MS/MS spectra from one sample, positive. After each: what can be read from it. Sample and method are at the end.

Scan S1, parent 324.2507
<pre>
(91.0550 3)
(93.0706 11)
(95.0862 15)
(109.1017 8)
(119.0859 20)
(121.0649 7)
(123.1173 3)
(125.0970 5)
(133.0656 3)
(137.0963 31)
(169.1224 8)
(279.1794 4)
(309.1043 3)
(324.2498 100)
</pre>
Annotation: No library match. No formula scored well. Small ions: 123.1173 C9H15+, 119.0859 C9H11+, 109.1017 C8H13+, 95.0862 C7H11+, 93.0706 C7H9+, 91.0550 C7H7+. Eluted at 5.8 min.

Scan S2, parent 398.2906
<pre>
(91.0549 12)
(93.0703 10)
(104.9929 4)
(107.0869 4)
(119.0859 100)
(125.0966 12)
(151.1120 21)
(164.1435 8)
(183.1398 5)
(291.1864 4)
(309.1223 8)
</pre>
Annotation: Tentative composition C22H40NO5+. (p = 0.54). Eluted at 6.5 min.
Peak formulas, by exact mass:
91.0549 C7H7+
93.0703 C7H9+
107.0869 C8H11+
119.0859 C9H11+
125.0966 C8H13O+
151.1120 C10H15O+
164.1435 C11H18N+

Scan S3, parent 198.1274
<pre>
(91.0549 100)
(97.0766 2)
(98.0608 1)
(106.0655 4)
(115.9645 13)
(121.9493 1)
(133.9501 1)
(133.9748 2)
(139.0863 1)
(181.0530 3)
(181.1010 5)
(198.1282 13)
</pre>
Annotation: Ion formula C14H16N+; adduct and structure open. Likely class: Benzene and substituted derivatives. This scan alone may not settle the call. (p = 0.97). Eluted at 14.1 min.
Peak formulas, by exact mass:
91.0549 C7H7+
181.1010 C14H13+ (loss of NH3)
198.1282 C14H16N+ precursor

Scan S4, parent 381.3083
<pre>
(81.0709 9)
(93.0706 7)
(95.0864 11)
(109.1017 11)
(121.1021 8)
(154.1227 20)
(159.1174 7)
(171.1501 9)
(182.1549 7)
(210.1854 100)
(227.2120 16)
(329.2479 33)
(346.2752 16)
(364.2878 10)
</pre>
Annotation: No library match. No formula scored well. Small ions: 171.1501 C9H19N2O+, 159.1174 C12H15+, 121.1021 C9H13+, 109.1017 C8H13+, 95.0864 C7H11+, 93.0706 C7H9+, 81.0709 C6H9+. Eluted at 5.0 min.

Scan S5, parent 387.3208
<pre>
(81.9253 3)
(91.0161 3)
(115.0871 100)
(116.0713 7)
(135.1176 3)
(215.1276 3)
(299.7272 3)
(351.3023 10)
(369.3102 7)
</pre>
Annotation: [M+H]+ of C21H42N2O4; a weak lead is 3-hydroxyhexadecanoyl ornithine, CCCCCCCCCCCCCC(O)CC(=O)NC(CCCN)C(=O)O or something close to it. Likely class: Carboxylic acids and derivatives. (p = 0.54). Eluted at 4.6 min.
Chance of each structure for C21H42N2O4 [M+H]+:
3-hydroxyhexadecanoyl ornithine, CCCCCCCCCCCCCC(O)CC(=O)NC(CCCN)C(=O)O: 0.54
not listed: 0.46
Peak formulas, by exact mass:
115.0871 C5H11N2O+
116.0713 C5H10NO2+
351.3023 C21H39N2O2+ (loss of 2 H2O)

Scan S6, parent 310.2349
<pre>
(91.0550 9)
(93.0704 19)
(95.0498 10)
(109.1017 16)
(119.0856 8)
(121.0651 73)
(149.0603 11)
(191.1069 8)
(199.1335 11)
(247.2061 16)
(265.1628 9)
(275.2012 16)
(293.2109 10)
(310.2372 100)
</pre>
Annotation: Tentative composition C16H33NNaO3+. This ion alone may not settle the call. (p = 0.62). Eluted at 5.4 min.
Peak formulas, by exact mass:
91.0550 C7H7+
93.0704 C7H9+
95.0498 C6H7O+
109.1017 C8H13+
119.0856 C9H11+
121.0651 C8H9O+
199.1335 C11H19O3+
293.2109 C16H30NaO3+ (loss of NH3)
310.2372 C16H33NNaO3+ precursor

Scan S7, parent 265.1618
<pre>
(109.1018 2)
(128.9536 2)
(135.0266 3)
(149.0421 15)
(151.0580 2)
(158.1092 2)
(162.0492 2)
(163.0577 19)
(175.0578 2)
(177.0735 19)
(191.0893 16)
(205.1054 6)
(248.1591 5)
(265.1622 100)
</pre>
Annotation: Tentative composition C16H25OS+. (p = 0.89). Eluted at 5.7 min.
Peak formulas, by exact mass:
109.1018 C8H13+
135.0266 C8H7S+
149.0421 C9H9S+
151.0580 C9H11S+
158.1092 C12H14+•
163.0577 C10H11S+
177.0735 C11H13S+ (loss of C5H12O)
191.0893 C12H15S+ (loss of C4H10O)
205.1054 C13H17S+ (loss of C3H8O)
265.1622 C16H25OS+ precursor

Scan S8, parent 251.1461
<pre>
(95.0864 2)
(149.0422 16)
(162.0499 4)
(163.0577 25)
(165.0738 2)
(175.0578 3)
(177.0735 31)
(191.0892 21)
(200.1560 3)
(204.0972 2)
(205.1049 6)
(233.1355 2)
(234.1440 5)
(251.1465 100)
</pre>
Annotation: C15H23OS+; most likely C15H22OS as [M+H]+. No structure assigned. (p = 0.76). Eluted at 5.3 min.
Peak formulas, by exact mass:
95.0864 C7H11+
149.0422 C9H9S+
162.0499 C10H10S+•
163.0577 C10H11S+ (loss of C5H12O)
165.0738 C10H13S+ (loss of C5H10O)
177.0735 C11H13S+ (loss of C4H10O)
191.0892 C12H15S+ (loss of C3H8O)
205.1049 C13H17S+ (loss of C2H6O)
234.1440 C15H22S+•
251.1465 C15H23OS+ precursor

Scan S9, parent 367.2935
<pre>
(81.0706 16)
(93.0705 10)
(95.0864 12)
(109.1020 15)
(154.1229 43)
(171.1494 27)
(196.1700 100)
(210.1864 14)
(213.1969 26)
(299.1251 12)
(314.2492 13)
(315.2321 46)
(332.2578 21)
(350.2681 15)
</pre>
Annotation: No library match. No formula scored well. Precursor loses NH3 to 350.2681, H2O + NH3 to 332.2578. Small ions: 109.1020 C8H13+, 95.0864 C7H11+, 93.0705 C7H9+, 81.0706 C6H9+. Eluted at 4.8 min.

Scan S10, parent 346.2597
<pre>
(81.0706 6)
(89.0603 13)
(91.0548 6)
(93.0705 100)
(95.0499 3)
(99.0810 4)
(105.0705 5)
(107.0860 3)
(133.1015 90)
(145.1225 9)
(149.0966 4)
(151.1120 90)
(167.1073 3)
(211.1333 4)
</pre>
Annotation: Tentative composition C18H36NO5+. (p = 0.81). Eluted at 5.6 min.
Peak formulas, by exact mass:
81.0706 C6H9+
91.0548 C7H7+
93.0705 C7H9+
99.0810 C6H11O+
105.0705 C8H9+
133.1015 C10H13+
145.1225 C8H17O2+
149.0966 C10H13O+
151.1120 C10H15O+

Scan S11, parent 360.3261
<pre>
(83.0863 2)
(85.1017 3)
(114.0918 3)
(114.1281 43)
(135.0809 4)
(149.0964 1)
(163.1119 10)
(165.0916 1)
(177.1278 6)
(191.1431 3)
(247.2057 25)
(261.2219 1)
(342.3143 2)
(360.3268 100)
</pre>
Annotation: C24H42NO+; most likely C24H41NO as [M+H]+. No structure assigned. (p = 0.73). Eluted at 4.9 min.
Peak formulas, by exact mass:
83.0863 C6H11+
85.1017 C6H13+
114.0918 C6H12NO+
114.1281 C7H16N+
135.0809 C9H11O+
163.1119 C11H15O+
177.1278 C12H17O+
191.1431 C13H19O+
360.3268 C24H42NO+ precursor

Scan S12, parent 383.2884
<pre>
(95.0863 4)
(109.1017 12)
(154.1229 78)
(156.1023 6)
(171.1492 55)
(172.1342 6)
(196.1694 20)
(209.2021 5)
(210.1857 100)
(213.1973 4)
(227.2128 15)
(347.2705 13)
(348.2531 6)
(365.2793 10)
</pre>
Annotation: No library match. No formula scored well. Small ions: 172.1342 C9H18NO2+, 156.1023 C8H14NO2+, 109.1017 C8H13+. Eluted at 4.6 min.

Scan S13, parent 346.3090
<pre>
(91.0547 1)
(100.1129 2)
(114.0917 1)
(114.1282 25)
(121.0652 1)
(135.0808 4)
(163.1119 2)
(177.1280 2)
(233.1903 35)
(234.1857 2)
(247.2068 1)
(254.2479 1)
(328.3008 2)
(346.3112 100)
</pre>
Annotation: C23H40NO+; most likely C23H39NO as [M+H]+. No structure assigned. (p = 0.74). Eluted at 4.6 min.
Peak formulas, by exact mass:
100.1129 C6H14N+
114.1282 C7H16N+
135.0808 C9H11O+
163.1119 C11H15O+
177.1280 C12H17O+
233.1903 C16H25O+
234.1857 C15H24NO+
328.3008 C23H38N+ (loss of H2O)
346.3112 C23H40NO+ precursor

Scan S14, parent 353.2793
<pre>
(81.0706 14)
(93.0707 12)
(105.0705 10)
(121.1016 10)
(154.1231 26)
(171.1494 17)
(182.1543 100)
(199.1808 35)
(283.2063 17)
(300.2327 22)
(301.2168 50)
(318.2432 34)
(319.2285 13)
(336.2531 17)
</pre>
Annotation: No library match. Formula candidates: C20H37N2O3+, score 0.73. The first would be C20H36N2O3 as [M+H]+. Under C20H37N2O3+: main product ions: 318.2432 C20H32NO2+, 300.2327 C20H30NO+, 199.1808 C11H23N2O+, 182.1543 C11H20NO+, 171.1494 C9H19N2O+, 154.1231 C9H16NO+, 121.1016 C9H13+, 105.0705 C8H9+, 93.0707 C7H9+, 81.0706 C6H9+. Precursor loses NH3 to 336.2531, H2O + NH3 to 318.2432. Eluted at 4.5 min.

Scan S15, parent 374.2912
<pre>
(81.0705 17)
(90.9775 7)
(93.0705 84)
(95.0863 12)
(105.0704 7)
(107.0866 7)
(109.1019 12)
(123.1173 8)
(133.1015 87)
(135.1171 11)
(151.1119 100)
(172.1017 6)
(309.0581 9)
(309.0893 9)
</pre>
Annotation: Tentative composition C20H40NO5+. (p = 0.70). Eluted at 5.6 min.
Peak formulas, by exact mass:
81.0705 C6H9+
93.0705 C7H9+
95.0863 C7H11+
105.0704 C8H9+
107.0866 C8H11+
109.1019 C8H13+
123.1173 C9H15+
133.1015 C10H13+
135.1171 C10H15+
151.1119 C10H15O+

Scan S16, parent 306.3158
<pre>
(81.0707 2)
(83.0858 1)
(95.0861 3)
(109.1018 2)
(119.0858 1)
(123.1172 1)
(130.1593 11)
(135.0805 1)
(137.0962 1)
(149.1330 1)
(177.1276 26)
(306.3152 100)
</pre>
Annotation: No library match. No formula scored well. Small ions: 130.1593 C8H20N+, 109.1018 C8H13+, 95.0861 C7H11+, 81.0707 C6H9+. Eluted at 4.7 min.

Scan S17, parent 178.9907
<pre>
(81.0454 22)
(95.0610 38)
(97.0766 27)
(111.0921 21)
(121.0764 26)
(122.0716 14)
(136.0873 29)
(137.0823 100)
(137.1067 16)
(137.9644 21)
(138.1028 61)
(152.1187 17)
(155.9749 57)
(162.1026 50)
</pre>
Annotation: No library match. No formula scored well. Eluted at 13.9 min.

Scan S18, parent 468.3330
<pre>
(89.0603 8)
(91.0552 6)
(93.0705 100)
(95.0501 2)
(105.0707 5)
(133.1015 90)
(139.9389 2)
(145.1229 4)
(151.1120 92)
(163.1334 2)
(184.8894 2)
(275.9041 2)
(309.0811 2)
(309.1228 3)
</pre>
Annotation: Tentative composition C26H46NO6+. (p = 0.51). Eluted at 7.1 min.
Peak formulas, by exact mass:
91.0552 C7H7+
93.0705 C7H9+
105.0707 C8H9+
133.1015 C10H13+
151.1120 C10H15O+

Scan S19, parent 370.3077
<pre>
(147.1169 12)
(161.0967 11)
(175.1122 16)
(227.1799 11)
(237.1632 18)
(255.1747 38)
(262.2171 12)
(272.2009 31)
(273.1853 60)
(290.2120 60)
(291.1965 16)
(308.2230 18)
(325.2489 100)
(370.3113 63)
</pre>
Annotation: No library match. No formula scored well. Small ions: 147.1169 C11H15+. Eluted at 4.2 min.

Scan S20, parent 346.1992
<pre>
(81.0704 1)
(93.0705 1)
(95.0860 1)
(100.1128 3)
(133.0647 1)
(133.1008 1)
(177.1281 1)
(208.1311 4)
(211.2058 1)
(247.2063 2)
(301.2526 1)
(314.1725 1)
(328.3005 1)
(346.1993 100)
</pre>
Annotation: Tentative composition C18H29NNaO4+. (p = 0.70). Eluted at 4.9 min.
Peak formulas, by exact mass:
81.0704 C6H9+
93.0705 C7H9+
95.0860 C7H11+
100.1128 C6H14N+
133.0647 C9H9O+
133.1008 C10H13+
177.1281 C12H17O+
208.1311 C10H19NNaO2+
211.2058 C14H27O+
247.2063 C17H27O+ (loss of CH2NNaO3)
346.1993 C18H29NNaO4+ precursor

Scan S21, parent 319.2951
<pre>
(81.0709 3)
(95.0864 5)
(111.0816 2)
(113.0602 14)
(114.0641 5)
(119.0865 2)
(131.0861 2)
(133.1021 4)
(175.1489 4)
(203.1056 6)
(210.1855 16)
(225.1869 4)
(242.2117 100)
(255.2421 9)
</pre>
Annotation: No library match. No formula scored well. Small ions: 113.0602 C6H9O2+, 95.0864 C7H11+. Eluted at 5.1 min.

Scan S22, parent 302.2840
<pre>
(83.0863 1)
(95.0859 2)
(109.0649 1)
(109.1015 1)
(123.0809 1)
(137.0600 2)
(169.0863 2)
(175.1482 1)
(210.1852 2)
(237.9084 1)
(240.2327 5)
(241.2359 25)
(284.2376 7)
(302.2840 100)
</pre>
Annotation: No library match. No formula scored well. Small ions: 109.1015 C8H13+, 95.0859 C7H11+. Eluted at 4.3 min.

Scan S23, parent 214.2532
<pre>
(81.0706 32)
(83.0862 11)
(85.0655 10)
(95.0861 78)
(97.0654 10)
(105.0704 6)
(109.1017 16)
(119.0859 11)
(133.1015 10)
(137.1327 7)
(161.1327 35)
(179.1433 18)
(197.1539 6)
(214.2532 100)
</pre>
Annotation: Tentative composition C14H32N+. Eluted at 4.8 min.

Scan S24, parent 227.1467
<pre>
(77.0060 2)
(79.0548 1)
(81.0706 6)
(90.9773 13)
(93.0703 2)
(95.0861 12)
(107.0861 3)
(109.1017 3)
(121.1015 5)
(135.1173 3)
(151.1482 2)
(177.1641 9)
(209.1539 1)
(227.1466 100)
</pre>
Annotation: C13H23OS+; most likely C13H22OS as [M+H]+. No structure assigned. (p = 0.84). Eluted at 4.9 min.
Peak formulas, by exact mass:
77.0060 C2H5OS+
79.0548 C6H7+
81.0706 C6H9+
93.0703 C7H9+
95.0861 C7H11+
107.0861 C8H11+
109.1017 C8H13+
121.1015 C9H13+
135.1173 C10H15+ (loss of C3H8OS)
151.1482 C11H19+ (loss of C2H4OS)
177.1641 C13H21+ (loss of H2OS)
227.1466 C13H23OS+ precursor

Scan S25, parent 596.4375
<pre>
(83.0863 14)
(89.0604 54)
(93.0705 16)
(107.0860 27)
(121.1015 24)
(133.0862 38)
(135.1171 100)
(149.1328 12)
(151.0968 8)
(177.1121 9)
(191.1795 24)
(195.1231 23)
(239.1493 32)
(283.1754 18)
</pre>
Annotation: Tentative composition C30H62NO10+. (p = 0.52). Eluted at 5.3 min.
Peak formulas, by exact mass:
83.0863 C6H11+
89.0604 C4H9O2+
93.0705 C7H9+
107.0860 C8H11+
121.1015 C9H13+
133.0862 C6H13O3+
135.1171 C10H15+
149.1328 C11H17+
151.0968 C6H15O4+
177.1121 C8H17O4+
191.1795 C14H23+
195.1231 C8H19O5+
239.1493 C10H23O6+
283.1754 C12H27O7+

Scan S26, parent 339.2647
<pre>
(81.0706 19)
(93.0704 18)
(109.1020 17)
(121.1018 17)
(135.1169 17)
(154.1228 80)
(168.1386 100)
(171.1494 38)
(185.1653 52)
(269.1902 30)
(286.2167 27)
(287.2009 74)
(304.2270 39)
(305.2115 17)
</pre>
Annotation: Tentative composition C19H35N2O3+. This ion alone may not settle the call. (p = 0.78). Eluted at 4.3 min.
Peak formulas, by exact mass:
81.0706 C6H9+
93.0704 C7H9+
109.1020 C8H13+
121.1018 C9H13+
135.1169 C10H15+
154.1228 C9H16NO+
168.1386 C10H18NO+
171.1494 C9H19N2O+
185.1653 C10H21N2O+
286.2167 C19H28NO+ (loss of 2 H2O + NH3)

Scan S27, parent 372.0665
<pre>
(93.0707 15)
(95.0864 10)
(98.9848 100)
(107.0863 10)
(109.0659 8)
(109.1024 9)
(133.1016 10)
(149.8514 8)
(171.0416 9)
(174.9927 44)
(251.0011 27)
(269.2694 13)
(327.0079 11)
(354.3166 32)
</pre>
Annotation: Tentative composition C11H26Cl3NO4P+. Eluted at 5.1 min.

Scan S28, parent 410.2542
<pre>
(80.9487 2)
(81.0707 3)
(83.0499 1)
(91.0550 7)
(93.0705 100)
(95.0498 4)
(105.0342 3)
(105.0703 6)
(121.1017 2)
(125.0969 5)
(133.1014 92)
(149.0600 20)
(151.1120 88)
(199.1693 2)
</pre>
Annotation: C22H36NO6+; most likely C22H32O6 as [M+NH4]+. No structure assigned. (p = 0.87). Eluted at 5.7 min.
Peak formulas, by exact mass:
91.0550 C7H7+
93.0705 C7H9+
95.0498 C6H7O+
105.0703 C8H9+
125.0969 C8H13O+
133.1014 C10H13+
149.0600 C9H9O2+
151.1120 C10H15O+

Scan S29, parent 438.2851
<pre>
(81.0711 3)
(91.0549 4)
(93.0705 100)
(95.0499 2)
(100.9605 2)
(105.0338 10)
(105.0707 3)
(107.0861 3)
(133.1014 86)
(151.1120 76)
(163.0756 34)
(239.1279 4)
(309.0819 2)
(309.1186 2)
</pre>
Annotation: C24H40NO6+; most likely C24H36O6 as [M+NH4]+. No structure assigned. (p = 0.84). Eluted at 6.6 min.
Peak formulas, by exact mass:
91.0549 C7H7+
93.0705 C7H9+
105.0338 C7H5O+
133.1014 C10H13+
151.1120 C10H15O+
163.0756 C10H11O2+

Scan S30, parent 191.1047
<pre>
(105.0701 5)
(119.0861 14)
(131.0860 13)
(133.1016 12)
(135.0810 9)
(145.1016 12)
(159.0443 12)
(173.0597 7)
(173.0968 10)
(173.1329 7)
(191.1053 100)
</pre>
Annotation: C10H16NaO2+; most likely C10H16O2 as [M+Na]+. No structure assigned. (p = 0.74). Eluted at 4.1 min.
Chance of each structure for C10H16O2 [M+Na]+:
4,5-Epoxy-(E)-2-decenal, CCCCCC1OC1C=CC=O: 0.11
not listed: 0.89
Peak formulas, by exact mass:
105.0701 C8H9+ (loss of C2H7NaO2)
119.0861 C9H11+ (loss of CH5NaO2)
131.0860 C10H11+ (loss of H5NaO2)
133.1016 C10H13+ (loss of H3NaO2)
135.0810 C9H11O+ (loss of CH5NaO)
191.1053 C10H16NaO2+ precursor

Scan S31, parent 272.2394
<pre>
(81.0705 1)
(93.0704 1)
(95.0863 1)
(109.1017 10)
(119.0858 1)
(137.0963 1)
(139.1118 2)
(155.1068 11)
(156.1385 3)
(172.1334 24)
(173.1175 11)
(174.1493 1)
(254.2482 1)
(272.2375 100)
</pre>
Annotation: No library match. No formula scored well. Small ions: 109.1017 C8H13+, 95.0863 C7H11+. Eluted at 4.6 min.

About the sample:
MS platform: Q Exactive
Run type: blank
Method: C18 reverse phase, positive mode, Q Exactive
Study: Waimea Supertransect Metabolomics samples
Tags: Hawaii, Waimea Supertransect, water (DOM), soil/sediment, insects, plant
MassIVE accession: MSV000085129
